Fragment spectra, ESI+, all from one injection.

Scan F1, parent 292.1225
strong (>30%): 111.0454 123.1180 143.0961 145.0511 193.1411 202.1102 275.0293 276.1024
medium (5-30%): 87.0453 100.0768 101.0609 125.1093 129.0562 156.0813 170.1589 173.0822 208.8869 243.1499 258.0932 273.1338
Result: By mass alone: 156.0813 C11H10N+, 123.1180 C9H15+, 111.0454 C6H7O2+, 101.0609 C5H9O2+, 100.0768 C5H10NO+, 87.0453 C4H7O2+. No confident formula. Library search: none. Eluted at 1.7 min.

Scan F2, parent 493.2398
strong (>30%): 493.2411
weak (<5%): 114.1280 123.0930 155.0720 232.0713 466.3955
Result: Tentative composition C21H42KO10+. This ion alone may not settle the call. Eluted at 3.3 min.

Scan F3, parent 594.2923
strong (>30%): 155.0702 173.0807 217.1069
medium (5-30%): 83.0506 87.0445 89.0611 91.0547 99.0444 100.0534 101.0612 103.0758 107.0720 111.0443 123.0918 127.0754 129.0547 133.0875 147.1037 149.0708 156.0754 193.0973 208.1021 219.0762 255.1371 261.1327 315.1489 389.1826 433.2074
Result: By mass alone: 123.0918 C7H11N2+, 101.0612 C5H9O2+, 91.0547 C7H7+, 89.0611 C4H9O2+, 87.0445 C4H7O2+, 83.0506 C5H7O+. No confident formula. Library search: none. Eluted at 4.8 min.

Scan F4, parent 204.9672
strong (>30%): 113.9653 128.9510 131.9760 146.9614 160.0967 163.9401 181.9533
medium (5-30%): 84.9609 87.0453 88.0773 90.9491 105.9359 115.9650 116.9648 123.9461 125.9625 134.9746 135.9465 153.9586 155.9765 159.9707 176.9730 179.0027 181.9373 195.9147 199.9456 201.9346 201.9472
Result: Reads as inorganic or metal-containing ion. Estimated probability 0.80. Eluted at 11.4 min.

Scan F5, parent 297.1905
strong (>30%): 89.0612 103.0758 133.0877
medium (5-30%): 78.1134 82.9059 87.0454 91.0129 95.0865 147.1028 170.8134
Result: Tentatively hexaethylene glycol monomethyl ether, COCCOCCOCCOCCOCCOCCO or a related isomer (C13H28O7, [M+H]+). Likely class: Organooxygen compounds. Estimated probability 0.52. Eluted at 12.0 min.
Assigned peaks: m/z 87.0454 C4H7O2+ | m/z 89.0612 C4H9O2+ | m/z 95.0865 C7H11+ | m/z 103.0758 C5H11O2+ | m/z 147.1028 C7H15O3+
Ranked candidates for C13H28O7 [M+H]+: hexaethylene glycol monomethyl ether, COCCOCCOCCOCCOCCOCCO 0.44 | other 0.56

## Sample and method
Organism or sample type: Homo sapiens
MS platform: Q Exactive
Study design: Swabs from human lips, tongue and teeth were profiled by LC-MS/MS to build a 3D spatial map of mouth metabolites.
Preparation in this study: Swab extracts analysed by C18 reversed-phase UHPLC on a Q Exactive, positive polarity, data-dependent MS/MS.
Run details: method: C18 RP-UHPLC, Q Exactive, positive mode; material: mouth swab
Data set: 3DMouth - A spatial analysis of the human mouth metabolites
